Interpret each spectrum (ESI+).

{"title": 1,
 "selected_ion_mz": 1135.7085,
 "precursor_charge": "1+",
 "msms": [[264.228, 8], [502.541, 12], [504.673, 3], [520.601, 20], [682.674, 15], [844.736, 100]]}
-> Tentative composition C57H103N2O20+. This scan alone may not settle the call. tR 40.9 min.

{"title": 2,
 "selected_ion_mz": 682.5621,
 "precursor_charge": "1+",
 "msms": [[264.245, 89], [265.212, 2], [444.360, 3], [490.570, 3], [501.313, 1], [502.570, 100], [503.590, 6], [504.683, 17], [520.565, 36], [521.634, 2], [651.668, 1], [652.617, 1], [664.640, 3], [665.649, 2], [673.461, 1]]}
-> Likely inorganic or metal-containing ion. Confidence 0.80. tR 40.9 min.

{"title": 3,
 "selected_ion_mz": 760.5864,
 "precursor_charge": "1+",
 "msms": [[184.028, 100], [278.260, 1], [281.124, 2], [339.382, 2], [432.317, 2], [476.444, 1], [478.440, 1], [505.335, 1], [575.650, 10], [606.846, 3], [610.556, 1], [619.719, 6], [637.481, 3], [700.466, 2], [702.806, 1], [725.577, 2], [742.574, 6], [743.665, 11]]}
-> Tentative composition C42H83NO8P+. Class: Glycerophospholipids. Confidence 0.86. tR 41.1 min.
Fragment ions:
184.028: C8H9O3P+•
575.650: C41H83+
742.574: C42H81NO7P+ (loss of H2O)

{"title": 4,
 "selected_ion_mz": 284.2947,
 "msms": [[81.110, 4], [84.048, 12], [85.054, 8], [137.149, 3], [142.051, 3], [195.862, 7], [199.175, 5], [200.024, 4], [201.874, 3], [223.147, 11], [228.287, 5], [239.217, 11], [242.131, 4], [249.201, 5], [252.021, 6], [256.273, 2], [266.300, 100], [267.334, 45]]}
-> Ion formula C18H38NO+; adduct and structure open. tR 41.2 min.

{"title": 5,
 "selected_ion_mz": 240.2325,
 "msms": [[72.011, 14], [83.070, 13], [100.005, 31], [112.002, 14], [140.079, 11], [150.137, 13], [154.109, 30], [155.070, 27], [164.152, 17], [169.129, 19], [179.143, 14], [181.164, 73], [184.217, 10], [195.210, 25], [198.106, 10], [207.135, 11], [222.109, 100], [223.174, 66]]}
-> Losses from the precursor: CH3NO to 195.210. tR 41.4 min.

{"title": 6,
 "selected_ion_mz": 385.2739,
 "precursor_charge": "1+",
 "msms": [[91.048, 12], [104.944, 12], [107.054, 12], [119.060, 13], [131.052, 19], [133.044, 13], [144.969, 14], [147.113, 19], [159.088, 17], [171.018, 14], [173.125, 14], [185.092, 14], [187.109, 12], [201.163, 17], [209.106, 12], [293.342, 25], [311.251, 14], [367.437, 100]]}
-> Ion formula C25H37O3+; adduct and structure open. This scan alone may not settle the call. Much of the strong signal is not assigned to this ion. tR 42.7 min.

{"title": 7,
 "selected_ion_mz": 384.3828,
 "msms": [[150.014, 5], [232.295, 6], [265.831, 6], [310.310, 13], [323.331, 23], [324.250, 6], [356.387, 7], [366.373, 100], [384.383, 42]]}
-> A weak lead: NAE 22:0, C24H49NO2, [M+H]+. Confidence 0.50. tR 42.7 min.
Fragment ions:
310.310: C20H40NO+ (loss of C4H10O)
323.331: C22H43O+ (loss of C2H7NO)
356.387: C23H50NO+ (loss of CO)
366.373: C24H48NO+ (loss of H2O)
384.383: precursor

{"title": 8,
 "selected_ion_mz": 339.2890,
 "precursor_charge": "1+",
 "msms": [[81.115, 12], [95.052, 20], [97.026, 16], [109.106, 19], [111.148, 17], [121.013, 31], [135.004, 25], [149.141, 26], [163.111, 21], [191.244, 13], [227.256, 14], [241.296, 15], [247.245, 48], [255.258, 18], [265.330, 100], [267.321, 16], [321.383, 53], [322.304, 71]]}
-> Tentative composition C21H39O3+. tR 42.8 min.

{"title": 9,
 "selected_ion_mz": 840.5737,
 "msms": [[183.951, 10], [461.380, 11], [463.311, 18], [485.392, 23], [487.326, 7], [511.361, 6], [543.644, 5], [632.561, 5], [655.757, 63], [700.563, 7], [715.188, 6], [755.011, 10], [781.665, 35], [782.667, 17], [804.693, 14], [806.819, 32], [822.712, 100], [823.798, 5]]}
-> Tentative composition C46H83NO10P+. Much of the strong signal is not assigned to this ion. tR 43.0 min.

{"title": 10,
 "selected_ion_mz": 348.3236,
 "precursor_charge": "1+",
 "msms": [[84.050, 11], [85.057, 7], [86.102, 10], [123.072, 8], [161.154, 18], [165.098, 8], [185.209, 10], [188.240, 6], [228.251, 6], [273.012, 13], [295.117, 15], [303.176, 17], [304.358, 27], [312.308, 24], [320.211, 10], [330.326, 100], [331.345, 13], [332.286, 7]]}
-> Fragments with one fitting formula: 161.154 C9H21O2+. tR 45.8 min.

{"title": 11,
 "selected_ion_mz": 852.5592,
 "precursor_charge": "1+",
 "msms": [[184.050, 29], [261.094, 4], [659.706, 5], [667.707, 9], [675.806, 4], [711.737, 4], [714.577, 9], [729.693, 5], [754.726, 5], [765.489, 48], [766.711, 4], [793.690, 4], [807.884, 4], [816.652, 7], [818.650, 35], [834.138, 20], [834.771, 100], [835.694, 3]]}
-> Tentative composition C43H83NO13P+. Much of the strong signal is not assigned to this ion. tR 45.9 min.

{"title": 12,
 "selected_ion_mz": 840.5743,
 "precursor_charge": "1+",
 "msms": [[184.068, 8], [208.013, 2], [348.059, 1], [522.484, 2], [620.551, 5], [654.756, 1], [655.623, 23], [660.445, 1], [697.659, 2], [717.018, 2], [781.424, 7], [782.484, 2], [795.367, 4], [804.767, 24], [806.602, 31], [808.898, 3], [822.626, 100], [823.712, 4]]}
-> Tentative composition C46H83NO10P+. Much of the strong signal is not assigned to this ion. tR 46.5 min.

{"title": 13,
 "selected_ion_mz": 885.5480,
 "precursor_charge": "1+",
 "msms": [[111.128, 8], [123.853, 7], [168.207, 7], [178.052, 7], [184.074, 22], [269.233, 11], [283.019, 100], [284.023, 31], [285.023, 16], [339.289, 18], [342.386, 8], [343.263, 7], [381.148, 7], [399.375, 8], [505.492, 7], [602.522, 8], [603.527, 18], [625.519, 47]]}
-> Tentative composition C47H82O13P+. tR 46.7 min.

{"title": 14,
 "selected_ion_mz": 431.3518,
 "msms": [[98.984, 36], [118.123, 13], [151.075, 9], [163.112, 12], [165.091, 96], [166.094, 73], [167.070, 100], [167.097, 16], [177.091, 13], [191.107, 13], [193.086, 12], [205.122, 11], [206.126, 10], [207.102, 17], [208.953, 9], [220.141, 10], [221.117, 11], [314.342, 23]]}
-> Fragments with one fitting formula: 163.112 C11H15O+, 118.123 C6H16NO+. tR 47.4 min.

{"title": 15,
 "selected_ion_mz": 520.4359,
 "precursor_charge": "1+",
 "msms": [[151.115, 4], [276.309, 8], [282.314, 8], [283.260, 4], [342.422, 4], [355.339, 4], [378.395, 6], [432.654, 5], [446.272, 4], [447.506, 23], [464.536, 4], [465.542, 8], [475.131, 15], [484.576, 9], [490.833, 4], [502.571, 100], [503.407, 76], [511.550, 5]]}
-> Tentative composition C32H58NO4+. tR 47.5 min.

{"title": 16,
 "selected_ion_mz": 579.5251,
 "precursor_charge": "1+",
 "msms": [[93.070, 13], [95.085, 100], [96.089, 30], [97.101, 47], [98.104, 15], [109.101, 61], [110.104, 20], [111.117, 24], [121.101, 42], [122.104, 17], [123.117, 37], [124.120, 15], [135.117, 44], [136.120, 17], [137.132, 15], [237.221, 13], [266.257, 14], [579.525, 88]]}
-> Fragments with one fitting formula: 137.132 C10H17+, 135.117 C10H15+, 123.117 C9H15+, 121.101 C9H13+, 111.117 C8H15+, 109.101 C8H13+, 97.101 C7H13+, 95.085 C7H11+, 93.070 C7H9+. Formula candidates: C39H67N2O+ 0.09. tR 49.3 min.

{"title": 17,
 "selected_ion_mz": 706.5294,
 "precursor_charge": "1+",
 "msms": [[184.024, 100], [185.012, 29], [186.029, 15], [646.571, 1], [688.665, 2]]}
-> Formula candidates: C38H78NO6P2+ 0.28. tR 51.4 min.

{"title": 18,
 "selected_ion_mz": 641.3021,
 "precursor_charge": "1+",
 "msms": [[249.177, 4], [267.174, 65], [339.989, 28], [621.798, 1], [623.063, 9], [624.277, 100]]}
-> Losses from the precursor: NH3 to 624.277. Formula candidates: C35H43F2N2O7+ 0.74. Top candidate: [M+NH4]+ of C35H39F2NO7. tR 53.5 min.

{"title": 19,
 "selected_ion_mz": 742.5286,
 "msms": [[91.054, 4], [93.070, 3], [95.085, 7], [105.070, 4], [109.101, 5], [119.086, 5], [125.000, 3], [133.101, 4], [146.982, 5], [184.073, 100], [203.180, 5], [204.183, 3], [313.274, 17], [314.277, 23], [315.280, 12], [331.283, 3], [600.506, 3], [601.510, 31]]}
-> Losses from the precursor: C2H8NO4P to 601.510. Fragments with one fitting formula: 119.086 C9H11+, 95.085 C7H11+. tR 54.6 min.

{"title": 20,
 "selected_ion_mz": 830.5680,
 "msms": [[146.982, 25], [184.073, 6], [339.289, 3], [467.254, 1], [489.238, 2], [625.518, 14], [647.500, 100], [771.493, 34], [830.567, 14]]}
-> C46H82NNaO8P+; most likely C46H82NO8P as [M+Na]+. No structure assigned. Class: Glycerophospholipids. Confidence 0.78. tR 55.3 min.
Fragment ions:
146.982: C2H5NaO4P+
771.493: C43H73NaO8P+ (loss of C3H9N)
830.567: precursor

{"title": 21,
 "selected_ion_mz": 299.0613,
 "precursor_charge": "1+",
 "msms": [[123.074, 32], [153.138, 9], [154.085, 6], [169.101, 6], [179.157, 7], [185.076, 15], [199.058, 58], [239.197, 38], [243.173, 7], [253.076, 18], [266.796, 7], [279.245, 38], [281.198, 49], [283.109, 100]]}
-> No annotation. tR 56.1 min.

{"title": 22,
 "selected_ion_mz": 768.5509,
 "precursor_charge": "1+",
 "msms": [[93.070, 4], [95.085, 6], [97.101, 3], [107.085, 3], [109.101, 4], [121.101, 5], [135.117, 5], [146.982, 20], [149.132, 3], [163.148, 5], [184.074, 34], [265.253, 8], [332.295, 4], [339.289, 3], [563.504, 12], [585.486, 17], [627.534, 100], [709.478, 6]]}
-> Tentative composition C43H79NO8P+. Class: Glycerophospholipids. Confidence 0.82. tR 56.1 min.
Fragment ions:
95.085: C7H11+
109.101: C8H13+
121.101: C9H13+
135.117: C10H15+
163.148: C12H19+
184.074: C5H15NO4P+
265.253: C18H33O+
563.504: C36H67O4+
585.486: C38H65O4+
627.534: C41H71O4+
709.478: C40H70O8P+ (loss of C3H9N)

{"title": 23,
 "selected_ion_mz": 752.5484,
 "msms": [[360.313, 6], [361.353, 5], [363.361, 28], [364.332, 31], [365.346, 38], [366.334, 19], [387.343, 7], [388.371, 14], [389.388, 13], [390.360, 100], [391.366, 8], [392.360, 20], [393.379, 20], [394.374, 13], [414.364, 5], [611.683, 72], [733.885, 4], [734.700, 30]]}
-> Tentative composition C43H77NO7P+. What was isolated is the M+2 isotope of that ion. tR 57.8 min.

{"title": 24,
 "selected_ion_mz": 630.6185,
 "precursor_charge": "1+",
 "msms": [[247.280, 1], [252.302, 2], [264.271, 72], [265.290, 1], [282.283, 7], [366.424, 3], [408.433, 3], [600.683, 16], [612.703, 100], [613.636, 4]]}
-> Tentative composition C42H80NO2+. Much of the strong signal is not assigned to this ion. tR 61.9 min.

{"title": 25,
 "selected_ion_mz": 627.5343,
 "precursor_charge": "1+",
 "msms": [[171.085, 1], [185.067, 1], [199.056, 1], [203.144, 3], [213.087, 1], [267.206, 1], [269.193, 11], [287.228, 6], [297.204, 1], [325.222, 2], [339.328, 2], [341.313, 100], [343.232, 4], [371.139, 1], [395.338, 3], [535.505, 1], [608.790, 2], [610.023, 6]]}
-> Ion formula C41H71O4+; adduct and structure open. This scan alone may not settle the call. Much of the strong signal is not assigned to this ion. tR 62.3 min.

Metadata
Organism: Homo sapiens
Acquired on: LTQ Orbitrap Velos
Preparation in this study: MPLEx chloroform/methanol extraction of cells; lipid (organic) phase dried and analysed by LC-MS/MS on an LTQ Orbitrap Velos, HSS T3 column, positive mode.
Treatment: mock infection (no virus)
Material: primary lung fibroblasts
Method: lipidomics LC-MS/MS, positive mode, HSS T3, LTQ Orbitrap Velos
Time: 48 h
Dataset: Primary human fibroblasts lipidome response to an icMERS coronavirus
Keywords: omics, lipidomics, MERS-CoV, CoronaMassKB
